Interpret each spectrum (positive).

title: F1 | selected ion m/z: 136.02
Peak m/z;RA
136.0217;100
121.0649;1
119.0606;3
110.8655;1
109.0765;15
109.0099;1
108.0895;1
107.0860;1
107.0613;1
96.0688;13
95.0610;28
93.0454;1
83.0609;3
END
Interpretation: No confident formula. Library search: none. tR 11.4 min.

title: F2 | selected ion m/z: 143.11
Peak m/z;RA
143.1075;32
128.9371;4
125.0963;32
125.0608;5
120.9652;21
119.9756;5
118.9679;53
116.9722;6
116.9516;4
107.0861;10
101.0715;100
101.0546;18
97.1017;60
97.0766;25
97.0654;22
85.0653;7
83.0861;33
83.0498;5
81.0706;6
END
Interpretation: No confident formula. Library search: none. tR 11.8 min.

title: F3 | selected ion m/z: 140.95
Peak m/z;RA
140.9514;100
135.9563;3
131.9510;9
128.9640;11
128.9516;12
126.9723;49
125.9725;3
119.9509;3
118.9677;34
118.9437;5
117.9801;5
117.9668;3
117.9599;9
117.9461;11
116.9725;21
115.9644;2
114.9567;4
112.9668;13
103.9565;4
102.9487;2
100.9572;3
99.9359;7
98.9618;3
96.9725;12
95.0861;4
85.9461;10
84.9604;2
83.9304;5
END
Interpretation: Likely inorganic or metal-containing ion. Estimated probability 0.80. tR 12.0 min.

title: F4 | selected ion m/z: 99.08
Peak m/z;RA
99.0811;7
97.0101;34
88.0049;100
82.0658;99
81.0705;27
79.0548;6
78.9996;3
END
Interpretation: Low-mass fragments fit 81.0705 C6H9+. No confident formula. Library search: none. tR 11.8 min.

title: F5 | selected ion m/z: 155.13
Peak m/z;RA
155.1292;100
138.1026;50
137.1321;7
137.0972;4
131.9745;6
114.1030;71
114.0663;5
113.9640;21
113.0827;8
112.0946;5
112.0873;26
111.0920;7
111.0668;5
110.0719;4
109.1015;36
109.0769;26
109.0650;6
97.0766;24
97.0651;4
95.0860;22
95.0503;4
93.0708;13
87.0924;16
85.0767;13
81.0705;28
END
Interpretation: Low-mass fragments fit 138.1026 C7H12N3+, 109.1015 C8H13+, 109.0769 C6H9N2+, 97.0766 C5H9N2+, 81.0705 C6H9+. No confident formula. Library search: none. tR 9.5 min.

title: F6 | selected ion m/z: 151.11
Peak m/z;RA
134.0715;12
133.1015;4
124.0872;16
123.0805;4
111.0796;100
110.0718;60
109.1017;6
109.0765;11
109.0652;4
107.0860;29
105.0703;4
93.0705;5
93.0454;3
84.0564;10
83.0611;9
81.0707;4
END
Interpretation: Low-mass fragments fit 109.1017 C8H13+, 109.0765 C6H9N2+, 107.0860 C8H11+, 93.0705 C7H9+, 83.0611 C4H7N2+. No confident formula. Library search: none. tR 10.4 min.

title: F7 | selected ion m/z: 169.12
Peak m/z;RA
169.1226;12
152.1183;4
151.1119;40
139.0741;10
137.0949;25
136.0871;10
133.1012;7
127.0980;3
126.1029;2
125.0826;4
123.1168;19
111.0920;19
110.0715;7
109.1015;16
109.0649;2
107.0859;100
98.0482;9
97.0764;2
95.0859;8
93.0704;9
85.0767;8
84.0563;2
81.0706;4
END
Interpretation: Low-mass fragments fit 111.0920 C6H11N2+, 95.0859 C7H11+, 93.0704 C7H9+. No confident formula. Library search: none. tR 11.3 min.

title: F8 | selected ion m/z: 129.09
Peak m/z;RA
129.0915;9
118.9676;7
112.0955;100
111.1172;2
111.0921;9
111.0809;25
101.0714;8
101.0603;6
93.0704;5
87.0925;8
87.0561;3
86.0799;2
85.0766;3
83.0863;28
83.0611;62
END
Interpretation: Low-mass fragments fit 101.0714 C4H9N2O+, 101.0603 C5H9O2+, 87.0925 C4H11N2+, 83.0863 C6H11+, 83.0611 C4H7N2+. No confident formula. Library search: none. tR 10.2 min.

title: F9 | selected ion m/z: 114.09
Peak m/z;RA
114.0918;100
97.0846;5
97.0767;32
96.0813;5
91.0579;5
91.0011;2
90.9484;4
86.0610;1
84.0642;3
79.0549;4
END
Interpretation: Low-mass fragments fit 96.0813 C6H10N+. No confident formula. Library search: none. tR 10.2 min.

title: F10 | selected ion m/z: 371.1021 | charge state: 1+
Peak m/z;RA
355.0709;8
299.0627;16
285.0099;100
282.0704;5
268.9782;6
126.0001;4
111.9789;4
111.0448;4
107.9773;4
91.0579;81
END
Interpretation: Likely siloxane background ion. Estimated probability 0.95. tR 10.2 min.

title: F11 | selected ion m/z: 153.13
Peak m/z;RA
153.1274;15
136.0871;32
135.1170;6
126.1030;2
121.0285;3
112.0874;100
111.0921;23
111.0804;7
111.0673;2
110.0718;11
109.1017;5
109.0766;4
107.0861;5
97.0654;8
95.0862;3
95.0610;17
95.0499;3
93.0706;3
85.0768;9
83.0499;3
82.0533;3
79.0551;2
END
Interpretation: Low-mass fragments fit 97.0654 C6H9O+. No confident formula. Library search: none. tR 10.1 min.

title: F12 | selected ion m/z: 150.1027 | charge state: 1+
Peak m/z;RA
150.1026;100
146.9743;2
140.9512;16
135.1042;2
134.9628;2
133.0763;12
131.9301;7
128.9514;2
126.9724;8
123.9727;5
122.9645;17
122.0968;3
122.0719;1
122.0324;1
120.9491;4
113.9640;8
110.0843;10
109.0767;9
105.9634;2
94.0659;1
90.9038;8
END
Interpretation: Low-mass fragments fit 133.0763 C8H9N2+, 122.0968 C8H12N+, 109.0767 C6H9N2+, 94.0659 C6H8N+. No confident formula. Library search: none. tR 11.9 min.

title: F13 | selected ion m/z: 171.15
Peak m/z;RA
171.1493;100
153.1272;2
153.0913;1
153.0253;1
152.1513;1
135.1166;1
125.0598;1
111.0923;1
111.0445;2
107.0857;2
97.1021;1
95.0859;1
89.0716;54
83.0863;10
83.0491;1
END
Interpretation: Low-mass fragments fit 89.0716 C3H9N2O+, 83.0863 C6H11+. No confident formula. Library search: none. tR 10.8 min.

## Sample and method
Mass spectrometer: Q Exactive
Preparation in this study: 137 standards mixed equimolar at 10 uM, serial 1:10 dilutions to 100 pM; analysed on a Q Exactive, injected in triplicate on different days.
Material: mixture of 137 standard compounds
Method: Q Exactive
Dose: 1 uM
Run type: standard
Project: 137 Standarts QE No Background
Accession: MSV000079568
